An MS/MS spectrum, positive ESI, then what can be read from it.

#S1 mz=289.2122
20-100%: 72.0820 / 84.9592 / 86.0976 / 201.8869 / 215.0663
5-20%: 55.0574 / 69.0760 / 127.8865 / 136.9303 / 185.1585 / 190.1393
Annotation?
C14H29N2O4+; most likely C14H28N2O4 as [M+H]+. No structure assigned. Likely class: Carboxylic acids and derivatives. This scan alone may not settle the call. Eluted at 7.4 min.
Peaks:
  86.0976: C5H12N+
  72.0820: C4H10N+

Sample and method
Source given for the study: vinegar
Instrument: Agilent 5977B,  TripleTOF5600
This injection: material: commercial vinegar
Title: Comprehensive Metabolomic Comparison of Five Cereal Vinegars Using Non-Targeted and Chemical Isotope Labeling LC-MS Analysis
Repository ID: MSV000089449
